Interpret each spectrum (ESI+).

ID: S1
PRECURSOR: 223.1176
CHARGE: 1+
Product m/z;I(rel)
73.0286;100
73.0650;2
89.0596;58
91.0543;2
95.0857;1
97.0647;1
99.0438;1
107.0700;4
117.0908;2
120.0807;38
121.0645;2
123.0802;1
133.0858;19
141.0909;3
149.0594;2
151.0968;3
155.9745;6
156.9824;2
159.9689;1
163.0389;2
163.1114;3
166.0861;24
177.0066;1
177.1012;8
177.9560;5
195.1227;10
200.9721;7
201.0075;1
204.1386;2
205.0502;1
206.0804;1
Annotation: Neutral losses: CO to 195.1227. Fragments with one fitting formula: 120.0807 C8H10N+, 89.0596 C4H9O2+, 73.0286 C3H5O2+. Often a marker: 120.0807 (phenylalanine immonium), 89.0596 (polyethylene glycol unit); isomers are possible. RT 45 s.

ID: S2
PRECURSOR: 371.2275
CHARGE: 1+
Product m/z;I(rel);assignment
73.0286;8;C3H5O2+
87.0441;5;C4H7O2+
89.0597;100;C4H9O2+
90.0629;2;
107.0703;2;
131.0703;2;
133.0859;52;C6H13O3+
134.0891;2;
177.1122;10;C8H17O4+
221.1384;1;
283.1756;2;
327.2012;4;C14H31O8+ loss of C2H4O
371.2292;2;C16H35O9+ (precursor)
Annotation: [M+H]+ of C16H34O9, probably Octaethylene glycol, OCCOCCOCCOCCOCCOCCOCCOCCO. Estimated probability 0.73. RT 46 s.
Ranked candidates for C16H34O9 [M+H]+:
Octaethylene glycol, OCCOCCOCCOCCOCCOCCOCCOCCO (0.73)
other (0.27)

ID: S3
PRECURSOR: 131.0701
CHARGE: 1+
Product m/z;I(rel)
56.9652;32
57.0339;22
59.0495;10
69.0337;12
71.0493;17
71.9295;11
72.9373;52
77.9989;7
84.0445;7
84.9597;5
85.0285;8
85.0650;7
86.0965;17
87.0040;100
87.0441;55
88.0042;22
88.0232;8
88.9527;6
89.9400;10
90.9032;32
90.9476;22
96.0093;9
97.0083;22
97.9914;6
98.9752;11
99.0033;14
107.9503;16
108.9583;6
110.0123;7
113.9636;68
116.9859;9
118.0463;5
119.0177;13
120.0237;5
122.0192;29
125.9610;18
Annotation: Neutral losses: C2H4O2 to 71.0493. Fragments with one fitting formula: 87.0441 C4H7O2+, 85.0650 C5H9O+, 85.0285 C4H5O2+, 84.0445 C4H6NO+, 71.0493 C4H7O+, 69.0337 C4H5O+, 59.0495 C3H7O+, 57.0339 C3H5O+. RT 46 s.

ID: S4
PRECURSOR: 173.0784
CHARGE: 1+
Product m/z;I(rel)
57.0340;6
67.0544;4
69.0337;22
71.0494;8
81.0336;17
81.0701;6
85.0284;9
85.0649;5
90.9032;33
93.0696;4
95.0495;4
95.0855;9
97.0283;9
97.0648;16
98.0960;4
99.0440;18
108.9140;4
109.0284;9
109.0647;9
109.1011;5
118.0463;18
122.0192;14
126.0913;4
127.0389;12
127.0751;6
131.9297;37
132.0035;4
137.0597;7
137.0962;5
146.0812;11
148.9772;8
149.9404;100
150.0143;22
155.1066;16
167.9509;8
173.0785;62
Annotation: Best ion formula, uncertain: C6H14NaO4+. Some main peaks are unassigned, so the spectrum may be mixed. RT 47 s.

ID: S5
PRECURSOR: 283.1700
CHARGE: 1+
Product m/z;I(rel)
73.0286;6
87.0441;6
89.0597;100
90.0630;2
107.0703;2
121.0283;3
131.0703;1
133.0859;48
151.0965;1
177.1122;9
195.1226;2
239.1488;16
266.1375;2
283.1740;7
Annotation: Fragments with one fitting formula: 89.0597 C4H9O2+, 87.0441 C4H7O2+, 73.0286 C3H5O2+. Often a marker: 89.0597 (polyethylene glycol unit); isomers are possible. RT 48 s.

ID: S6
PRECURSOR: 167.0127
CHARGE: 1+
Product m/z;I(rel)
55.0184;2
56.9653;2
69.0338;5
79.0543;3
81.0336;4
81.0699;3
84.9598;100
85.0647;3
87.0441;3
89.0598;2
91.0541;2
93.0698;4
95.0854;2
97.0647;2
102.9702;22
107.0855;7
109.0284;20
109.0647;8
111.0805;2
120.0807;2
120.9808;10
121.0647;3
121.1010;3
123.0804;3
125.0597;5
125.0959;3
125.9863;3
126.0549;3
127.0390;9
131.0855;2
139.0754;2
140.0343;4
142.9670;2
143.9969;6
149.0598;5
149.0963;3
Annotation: Reads as calcium adduct ion (CaC5H7N2O2+). Estimated probability 0.61. RT 48 s.

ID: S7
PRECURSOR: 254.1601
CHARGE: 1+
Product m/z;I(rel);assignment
55.0548;1;
59.0496;5;C3H7O+
60.0448;8;
73.0287;4;
84.0809;1;
84.9597;1;
87.0441;100;C4H7O2+
88.0474;3;
89.0597;4;C4H9O2+
101.0599;1;
103.0392;3;
105.0701;6;C8H9+
107.0497;1;
109.0283;4;C6H5O2+
120.0808;10;
121.0844;1;
127.0390;2;
130.0859;2;
131.0703;15;C6H11O3+
133.0859;1;
137.0596;2;
140.0341;11;
149.0710;4;
151.0962;1;
154.0499;9;
166.0863;10;C9H12NO2+ loss of CH12O4
167.0800;8;
191.0811;3;
207.1134;2;
209.0922;11;
213.9231;3;
219.1229;8;C10H19O5+ loss of H2O + NH3
236.0909;2;
236.1283;13;
237.1315;4;
237.1598;3;
Annotation: Ion C10H24NO6+, likely [M+NH4]+ of C10H20O6; structure open. This scan alone may not settle the call. Estimated probability 0.90. RT 49 s.
Ranked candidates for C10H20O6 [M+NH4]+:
1,4,7,10,13-pentaoxacyclopentadecan-2-ol, OC1COCCOCCOCCOCCO1 (0.05)
methyl 3-[2-[2-(2-hydroxyethoxy)ethoxy]ethoxy]propanoate, COC(=O)CCOCCOCCOCCO (0.03)
2-[2-[2-(2-hydroxyethoxy)ethoxy]ethoxy]ethyl acetate, CC(=O)OCCOCCOCCOCCO (in silico) (0.03)
other (0.89)

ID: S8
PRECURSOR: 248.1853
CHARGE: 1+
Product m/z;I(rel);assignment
73.0285;14;C3H5O2+
84.9597;7;
85.0650;28;C5H9O+
86.0601;6;
86.0965;29;
97.0284;5;C5H5O2+
99.0439;7;C5H7O2+
107.0853;14;C8H11+
109.0648;15;C7H9O+
111.0438;14;C6H7O2+
112.0756;6;
116.0702;7;
121.1008;16;C9H13+
125.0955;7;C8H13O+
127.0388;5;C6H7O3+
134.0810;7;
137.0595;8;
149.0958;15;C10H13O+ loss of C2H13NO3
155.1061;19;C9H15O2+ loss of C3H11NO2
156.1016;31;
167.1067;46;C10H15O2+ loss of C2H11NO2
177.0907;7;
185.1164;24;C10H17O3+ loss of C2H9NO
195.0644;6;
195.1014;21;
202.0718;6;
202.1066;8;
203.0230;7;
213.0753;14;
213.1117;6;
215.0798;8;
217.0961;17;
218.1027;7;
221.0326;6;
230.0807;14;
230.1028;100;
Annotation: Best ion formula, uncertain: C12H26NO4+. This scan alone may not settle the call. Estimated probability 0.79. RT 49 s.

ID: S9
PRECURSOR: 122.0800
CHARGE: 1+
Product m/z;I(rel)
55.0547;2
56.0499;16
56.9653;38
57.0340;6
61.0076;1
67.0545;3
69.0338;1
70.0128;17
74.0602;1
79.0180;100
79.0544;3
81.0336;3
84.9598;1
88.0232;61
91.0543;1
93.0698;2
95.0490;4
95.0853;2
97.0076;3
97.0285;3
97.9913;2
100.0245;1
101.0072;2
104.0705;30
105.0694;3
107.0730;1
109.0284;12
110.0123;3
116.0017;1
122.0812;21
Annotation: Neutral losses: H2O to 104.0705. Fragments with one fitting formula: 104.0705 C4H10NO2+, 56.0499 C3H6N+. RT 51 s.

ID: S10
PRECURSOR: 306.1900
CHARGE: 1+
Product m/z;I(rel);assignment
69.0340;7;C4H5O+
71.0495;8;C4H7O+
85.0285;8;C4H5O2+
86.0963;8;C5H12N+
87.0441;100;C4H7O2+
95.0493;14;C6H7O+
95.0856;10;C7H11+
97.0648;8;C6H9O+
99.0440;13;C5H7O2+
107.0490;11;C7H7O+
109.0648;10;C7H9O+
113.0598;11;C6H9O2+
121.0648;11;C8H9O+
125.0959;17;C8H13O+
126.0294;10;
127.0391;10;C6H7O3+
131.0703;10;C6H11O3+
143.1070;64;C8H15O2+
158.0559;12;
169.0361;9;
207.1013;15;C12H15O3+ loss of C2H13NO3
207.1382;13;C13H19O2+ loss of CH9NO4
225.1131;31;C12H17O4+ loss of C2H11NO2
238.9611;7;
243.1220;9;C12H19O5+ loss of C2H9NO
265.0239;10;
288.1786;8;
306.1911;19;C14H28NO6+ (precursor)
Annotation: Best ion formula, uncertain: C14H28NO6+. Estimated probability 0.64. RT 52 s.

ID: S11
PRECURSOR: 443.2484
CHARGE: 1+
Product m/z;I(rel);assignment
73.0286;100;C3H5O2+
73.0651;1;
74.9946;1;
79.9716;1;
87.0441;2;
89.0597;91;C4H9O2+
117.0544;1;
133.0859;48;C6H13O3+
177.1128;10;C8H17O4+
184.0740;5;
205.1073;2;
220.7870;1;
289.7983;1;
371.2233;1;
Annotation: Ion C19H39O11+, likely [M+H]+ of C19H38O11; structure open. Estimated probability 0.76. RT 52 s.
Ranked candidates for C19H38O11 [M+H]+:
O=COCCOCCOCCOCCOCCOCCOCCOCCOCCO (in silico) (0.17)
O=C(O)CCOCCOCCOCCOCCOCCOCCOCCOCCO (0.05)
other (0.78)

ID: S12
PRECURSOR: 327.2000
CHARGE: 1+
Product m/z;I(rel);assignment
73.0286;7;C3H5O2+
73.0653;1;
87.0442;7;C4H7O2+
89.0597;100;C4H9O2+
90.0631;2;
107.0702;2;
133.0859;52;C6H13O3+
175.0958;1;
177.1122;11;C8H17O4+
195.1225;1;
239.1488;2;
283.1747;10;C12H27O7+ loss of C2H4O
309.1801;2;
327.1982;6;C14H31O8+ (precursor)
Annotation: [M+H]+ of C14H30O8, probably heptaethylene glycol, OCCOCCOCCOCCOCCOCCOCCO. Estimated probability 0.74. RT 54 s.
Ranked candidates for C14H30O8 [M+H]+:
heptaethylene glycol, OCCOCCOCCOCCOCCOCCOCCO (0.74)
other (0.26)

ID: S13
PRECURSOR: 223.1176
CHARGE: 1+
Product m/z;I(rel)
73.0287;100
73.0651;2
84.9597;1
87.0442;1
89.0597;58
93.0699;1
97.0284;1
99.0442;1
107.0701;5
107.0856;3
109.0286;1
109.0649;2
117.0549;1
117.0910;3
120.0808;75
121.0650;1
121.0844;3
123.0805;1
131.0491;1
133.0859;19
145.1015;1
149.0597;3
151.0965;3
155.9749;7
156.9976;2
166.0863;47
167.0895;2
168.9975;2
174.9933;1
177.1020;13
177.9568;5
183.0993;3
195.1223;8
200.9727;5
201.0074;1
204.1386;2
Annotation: Fragments with one fitting formula: 133.0859 C6H13O3+, 120.0808 C8H10N+, 89.0597 C4H9O2+, 73.0287 C3H5O2+. Often a marker: 133.0859 (polyethylene glycol unit), 120.0808 (phenylalanine immonium), 89.0597 (polyethylene glycol unit); isomers are possible. RT 56 s.

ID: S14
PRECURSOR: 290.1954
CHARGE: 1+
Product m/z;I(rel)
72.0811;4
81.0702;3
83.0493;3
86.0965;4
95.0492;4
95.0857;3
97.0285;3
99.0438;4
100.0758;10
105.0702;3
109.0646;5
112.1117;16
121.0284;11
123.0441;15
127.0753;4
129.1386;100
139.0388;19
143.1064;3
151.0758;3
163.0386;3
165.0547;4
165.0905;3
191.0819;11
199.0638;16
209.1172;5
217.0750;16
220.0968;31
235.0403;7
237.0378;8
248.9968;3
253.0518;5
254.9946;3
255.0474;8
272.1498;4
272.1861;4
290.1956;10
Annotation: Best ion formula, uncertain: C14H28NO5+. This scan alone may not settle the call. Some main peaks are unassigned, so the spectrum may be mixed. RT 56 s.

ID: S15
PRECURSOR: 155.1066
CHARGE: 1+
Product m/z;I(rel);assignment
56.9652;8;
67.0546;17;C5H7+ loss of C4H8O2
69.0339;5;C4H5O+ loss of C5H10O
69.0702;7;C5H9+ loss of C4H6O2
71.0494;12;C4H7O+ loss of C5H8O
72.9374;56;
79.0545;7;C6H7+ loss of C3H8O2
81.0337;19;C5H5O+ loss of C4H10O
81.0700;23;C6H9+ loss of C3H6O2
85.0649;16;C5H9O+ loss of C4H6O
90.9477;20;
91.0544;6;C7H7+ loss of C2H8O2
93.0700;12;C7H9+ loss of C2H6O2
95.0492;40;C6H7O+ loss of C3H8O
95.0856;32;C7H11+ loss of C2H4O2
97.0284;4;C5H5O2+ loss of C4H10
97.0648;49;C6H9O+ loss of C3H6O
99.0440;31;C5H7O2+ loss of C4H8
109.0285;44;
109.0649;32;C7H9O+ loss of C2H6O
109.1012;16;C8H13+ loss of CH2O2
111.0439;6;C6H7O2+ loss of C3H8
111.0806;12;C7H11O+ loss of C2H4O
113.0597;6;C6H9O2+ loss of C3H6
113.9637;100;
119.0493;6;
119.9512;4;
127.0756;6;C7H11O2+ loss of C2H4
131.9742;47;
132.9585;5;
137.0233;5;
137.0598;11;
137.0961;12;C9H13O+ loss of H2O
138.0912;4;
149.9614;7;
155.1066;53;C9H15O2+ (precursor)
Annotation: Ion C9H15O2+, likely [M+H]+ of C9H14O2; structure open. Estimated probability 0.88. RT 57 s.

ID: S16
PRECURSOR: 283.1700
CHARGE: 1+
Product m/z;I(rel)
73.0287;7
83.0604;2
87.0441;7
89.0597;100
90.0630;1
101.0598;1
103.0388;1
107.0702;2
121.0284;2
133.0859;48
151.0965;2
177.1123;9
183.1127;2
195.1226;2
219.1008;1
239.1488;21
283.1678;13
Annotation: Fragments with one fitting formula: 89.0597 C4H9O2+, 87.0441 C4H7O2+, 73.0287 C3H5O2+. Often a marker: 89.0597 (polyethylene glycol unit); isomers are possible. RT 59 s.

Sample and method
Source given for the study: environmental samples
Instrument: Q Exactive
Study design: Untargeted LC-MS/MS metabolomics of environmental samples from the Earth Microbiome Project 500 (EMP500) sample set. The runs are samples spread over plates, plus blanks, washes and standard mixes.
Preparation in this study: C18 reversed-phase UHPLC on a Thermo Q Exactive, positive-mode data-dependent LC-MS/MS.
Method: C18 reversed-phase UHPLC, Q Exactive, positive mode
Data set: EMP 500 Metabolomics
Keywords: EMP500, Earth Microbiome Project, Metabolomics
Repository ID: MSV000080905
